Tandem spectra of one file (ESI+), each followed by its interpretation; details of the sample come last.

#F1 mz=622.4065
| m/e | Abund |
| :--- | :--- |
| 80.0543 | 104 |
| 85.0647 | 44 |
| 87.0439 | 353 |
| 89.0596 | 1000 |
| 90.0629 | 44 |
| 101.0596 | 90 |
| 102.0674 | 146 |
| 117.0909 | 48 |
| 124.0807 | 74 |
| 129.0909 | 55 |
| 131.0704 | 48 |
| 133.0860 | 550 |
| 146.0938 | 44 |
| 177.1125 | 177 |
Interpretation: Small ions: 129.0909 C7H13O2+, 101.0596 C5H9O2+, 89.0596 C4H9O2+, 87.0439 C4H7O2+. Ranked ion formulas (unconfirmed): C31H61NO9P+ 0.11. It comes off at 8.3 min.

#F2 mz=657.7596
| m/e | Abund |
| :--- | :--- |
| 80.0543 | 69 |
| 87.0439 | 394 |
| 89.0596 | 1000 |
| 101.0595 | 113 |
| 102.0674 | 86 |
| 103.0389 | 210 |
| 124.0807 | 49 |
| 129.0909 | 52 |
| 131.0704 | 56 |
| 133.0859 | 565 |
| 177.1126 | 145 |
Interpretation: Small ions: 131.0704 C6H11O3+, 129.0909 C7H13O2+, 103.0389 C4H7O3+, 101.0595 C5H9O2+, 89.0596 C4H9O2+, 87.0439 C4H7O2+. It comes off at 8.3 min.

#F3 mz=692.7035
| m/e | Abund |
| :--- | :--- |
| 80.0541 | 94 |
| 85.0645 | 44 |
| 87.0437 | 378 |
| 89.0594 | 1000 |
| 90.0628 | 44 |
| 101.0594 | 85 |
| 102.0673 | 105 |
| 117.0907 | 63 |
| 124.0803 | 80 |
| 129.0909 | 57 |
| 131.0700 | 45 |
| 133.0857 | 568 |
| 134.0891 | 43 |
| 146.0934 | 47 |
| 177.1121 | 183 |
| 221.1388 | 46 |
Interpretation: Small ions: 129.0909 C7H13O2+, 117.0907 C6H13O2+, 101.0594 C5H9O2+, 89.0594 C4H9O2+, 87.0437 C4H7O2+. It comes off at 8.3 min.

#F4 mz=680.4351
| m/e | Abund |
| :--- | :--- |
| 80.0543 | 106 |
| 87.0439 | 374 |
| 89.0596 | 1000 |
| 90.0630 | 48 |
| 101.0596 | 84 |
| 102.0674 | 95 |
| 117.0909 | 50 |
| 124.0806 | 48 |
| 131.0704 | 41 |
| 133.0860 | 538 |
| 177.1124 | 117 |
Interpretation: Ranked ion formulas (unconfirmed): C30H67NO13P+ 0.75. If C30H67NO13P+: main product ions: 177.1124 C8H17O4+, 131.0704 C6H11O3+, 117.0909 C6H13O2+, 101.0596 C5H9O2+, 89.0596 C4H9O2+, 87.0439 C4H7O2+. It comes off at 8.3 min.

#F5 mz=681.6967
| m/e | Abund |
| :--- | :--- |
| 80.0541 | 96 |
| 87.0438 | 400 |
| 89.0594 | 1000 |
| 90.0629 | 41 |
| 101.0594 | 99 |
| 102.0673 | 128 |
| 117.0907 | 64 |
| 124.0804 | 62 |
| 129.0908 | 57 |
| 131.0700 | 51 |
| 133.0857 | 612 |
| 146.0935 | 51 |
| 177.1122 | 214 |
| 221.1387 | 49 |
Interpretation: Small ions: 131.0700 C6H11O3+, 129.0908 C7H13O2+, 117.0907 C6H13O2+, 101.0594 C5H9O2+, 89.0594 C4H9O2+, 87.0438 C4H7O2+. It comes off at 8.3 min.

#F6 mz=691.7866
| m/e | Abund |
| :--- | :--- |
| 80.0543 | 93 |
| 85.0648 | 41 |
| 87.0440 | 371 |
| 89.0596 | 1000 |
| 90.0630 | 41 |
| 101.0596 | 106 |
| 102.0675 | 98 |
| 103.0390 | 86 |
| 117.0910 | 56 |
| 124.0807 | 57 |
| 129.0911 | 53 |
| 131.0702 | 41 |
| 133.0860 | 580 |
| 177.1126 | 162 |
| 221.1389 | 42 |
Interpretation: Small ions: 129.0911 C7H13O2+, 117.0910 C6H13O2+, 103.0390 C4H7O3+, 101.0596 C5H9O2+, 89.0596 C4H9O2+, 87.0440 C4H7O2+. It comes off at 8.3 min.

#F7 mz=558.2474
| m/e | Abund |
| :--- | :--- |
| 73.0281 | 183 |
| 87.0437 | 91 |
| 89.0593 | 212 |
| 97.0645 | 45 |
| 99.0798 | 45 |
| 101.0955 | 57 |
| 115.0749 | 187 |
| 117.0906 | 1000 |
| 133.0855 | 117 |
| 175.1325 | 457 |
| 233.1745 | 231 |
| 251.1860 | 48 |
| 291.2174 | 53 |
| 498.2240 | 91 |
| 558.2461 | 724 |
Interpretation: Tentative composition C28H41KNO8+. Another ion of the same compound would help confirm this. Confidence 0.68. It comes off at 8.4 min.
Assigned peaks: m/z 558.2461 C28H41KNO8+ precursor | m/z 498.2240 C26H37KNO6+ loss of C2H4O2 | m/z 251.1860 C12H27O5+ | m/z 233.1745 C12H25O4+ | m/z 175.1325 C9H19O3+ | m/z 117.0906 C6H13O2+ | m/z 115.0749 C6H11O2+ | m/z 101.0955 C6H13O+ | m/z 99.0798 C6H11O+ | m/z 97.0645 C6H9O+ | m/z 87.0437 C4H7O2+ | m/z 73.0281 C3H5O2+

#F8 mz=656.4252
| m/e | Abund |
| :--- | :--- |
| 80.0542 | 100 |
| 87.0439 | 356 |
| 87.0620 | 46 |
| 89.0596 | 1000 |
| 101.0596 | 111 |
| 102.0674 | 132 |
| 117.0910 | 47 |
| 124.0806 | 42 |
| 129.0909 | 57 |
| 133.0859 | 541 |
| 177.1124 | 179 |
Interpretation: Small ions: 129.0909 C7H13O2+, 101.0596 C5H9O2+, 89.0596 C4H9O2+, 87.0439 C4H7O2+. It comes off at 8.3 min.

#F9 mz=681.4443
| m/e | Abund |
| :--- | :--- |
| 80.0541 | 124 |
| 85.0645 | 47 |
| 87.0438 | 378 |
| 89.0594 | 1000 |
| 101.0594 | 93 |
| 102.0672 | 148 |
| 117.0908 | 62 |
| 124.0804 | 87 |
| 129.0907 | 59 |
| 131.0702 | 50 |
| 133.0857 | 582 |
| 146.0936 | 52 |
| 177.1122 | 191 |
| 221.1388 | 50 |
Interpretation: Small ions: 129.0907 C7H13O2+, 117.0908 C6H13O2+, 101.0594 C5H9O2+, 89.0594 C4H9O2+, 87.0438 C4H7O2+. Ranked ion formulas (unconfirmed): C35H61N4O9+ 0.14; C34H65O13+ 0.10. It comes off at 8.3 min.

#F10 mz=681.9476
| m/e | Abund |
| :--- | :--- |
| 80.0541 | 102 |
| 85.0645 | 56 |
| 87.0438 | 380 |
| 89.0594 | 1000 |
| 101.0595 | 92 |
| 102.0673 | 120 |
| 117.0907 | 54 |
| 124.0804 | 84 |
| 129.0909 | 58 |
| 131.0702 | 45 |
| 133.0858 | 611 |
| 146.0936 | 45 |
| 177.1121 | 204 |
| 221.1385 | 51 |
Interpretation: Small ions: 129.0909 C7H13O2+, 117.0907 C6H13O2+, 101.0595 C5H9O2+, 89.0594 C4H9O2+, 87.0438 C4H7O2+, 85.0645 C5H9O+. It comes off at 8.3 min.

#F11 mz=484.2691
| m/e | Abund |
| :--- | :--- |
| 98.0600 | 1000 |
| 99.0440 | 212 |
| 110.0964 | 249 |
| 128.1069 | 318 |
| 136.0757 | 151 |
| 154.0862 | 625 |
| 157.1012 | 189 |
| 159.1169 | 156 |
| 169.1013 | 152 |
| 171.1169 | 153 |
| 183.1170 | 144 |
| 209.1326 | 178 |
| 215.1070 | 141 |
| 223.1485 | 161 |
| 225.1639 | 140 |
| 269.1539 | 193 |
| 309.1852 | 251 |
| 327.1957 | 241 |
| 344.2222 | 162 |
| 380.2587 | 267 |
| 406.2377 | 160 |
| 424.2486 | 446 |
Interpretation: [M+H-2H2O]+ of C28H41NO8; a weak lead is Thailanstatin D, CC(=O)OC(C)C=CC(=O)NC1CC(C)C(CC=C(C)C=CC2CC3(CO3)CC(CC(=O)O)O2)OC1C or something close to it. Confidence 0.50. It comes off at 8.4 min.
Assigned peaks: m/z 424.2486 C26H34NO4+ loss of C2H4O2 | m/z 406.2377 C26H32NO3+ loss of C2H6O3 | m/z 380.2587 C25H34NO2+ | m/z 344.2222 C21H30NO3+ | m/z 327.1957 C21H27O3+ | m/z 309.1852 C21H25O2+ | m/z 269.1539 C18H21O2+ | m/z 225.1639 C17H21+ | m/z 223.1485 C17H19+ | m/z 215.1070 C14H15O2+ | m/z 209.1326 C16H17+ | m/z 183.1170 C14H15+ | m/z 171.1169 C13H15+ | m/z 169.1013 C13H13+ | m/z 159.1169 C12H15+ | m/z 157.1012 C12H13+ | m/z 154.0862 C8H12NO2+ | m/z 136.0757 C8H10NO+ | m/z 128.1069 C7H14NO+ | m/z 110.0964 C7H12N+ | m/z 99.0440 C5H7O2+ | m/z 98.0600 C5H8NO+

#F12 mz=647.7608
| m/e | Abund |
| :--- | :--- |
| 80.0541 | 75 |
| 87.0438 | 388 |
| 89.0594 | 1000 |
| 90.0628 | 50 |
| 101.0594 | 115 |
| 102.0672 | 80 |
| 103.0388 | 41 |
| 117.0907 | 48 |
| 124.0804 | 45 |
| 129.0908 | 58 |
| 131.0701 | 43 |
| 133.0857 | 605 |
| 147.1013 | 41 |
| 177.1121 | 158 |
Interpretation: Small ions: 129.0908 C7H13O2+, 101.0594 C5H9O2+, 89.0594 C4H9O2+, 87.0438 C4H7O2+. It comes off at 8.3 min.

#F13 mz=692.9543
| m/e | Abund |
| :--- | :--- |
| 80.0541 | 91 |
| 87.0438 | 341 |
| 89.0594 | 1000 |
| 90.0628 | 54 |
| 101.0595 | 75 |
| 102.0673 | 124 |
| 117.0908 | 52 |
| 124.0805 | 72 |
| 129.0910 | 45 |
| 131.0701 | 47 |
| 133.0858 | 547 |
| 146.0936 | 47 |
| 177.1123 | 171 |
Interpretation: Small ions: 117.0908 C6H13O2+, 101.0595 C5H9O2+, 89.0594 C4H9O2+, 87.0438 C4H7O2+. It comes off at 8.3 min.

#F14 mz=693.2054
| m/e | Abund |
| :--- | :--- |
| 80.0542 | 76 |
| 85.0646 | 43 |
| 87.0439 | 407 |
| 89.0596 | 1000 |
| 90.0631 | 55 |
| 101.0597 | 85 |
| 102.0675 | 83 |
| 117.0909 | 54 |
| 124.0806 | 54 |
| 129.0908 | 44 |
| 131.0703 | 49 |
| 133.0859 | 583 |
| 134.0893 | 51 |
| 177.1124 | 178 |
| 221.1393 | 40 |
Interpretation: Small ions: 117.0909 C6H13O2+, 101.0597 C5H9O2+, 89.0596 C4H9O2+, 87.0439 C4H7O2+. It comes off at 8.3 min.

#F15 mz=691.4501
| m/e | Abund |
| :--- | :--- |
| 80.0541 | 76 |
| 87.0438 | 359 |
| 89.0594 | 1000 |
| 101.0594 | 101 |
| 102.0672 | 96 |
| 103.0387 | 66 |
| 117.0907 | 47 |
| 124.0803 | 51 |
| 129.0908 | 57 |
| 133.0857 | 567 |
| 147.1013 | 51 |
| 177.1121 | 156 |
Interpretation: Tentative composition C32H67O15+. Confidence 0.72. It comes off at 8.3 min.
Assigned peaks: m/z 177.1121 C8H17O4+ | m/z 147.1013 C7H15O3+ | m/z 129.0908 C7H13O2+ | m/z 117.0907 C6H13O2+ | m/z 103.0387 C4H7O3+ | m/z 101.0594 C5H9O2+ | m/z 89.0594 C4H9O2+ | m/z 87.0438 C4H7O2+

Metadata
Sample origin: Burkholderia
MS platform: Orbitrap ID-X
Preparation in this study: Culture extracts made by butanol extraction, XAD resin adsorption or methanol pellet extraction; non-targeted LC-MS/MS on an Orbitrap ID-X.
Sample metadata: extract: XAD resin; method: Orbitrap ID-X LC-MS/MS; medium: M9
Project: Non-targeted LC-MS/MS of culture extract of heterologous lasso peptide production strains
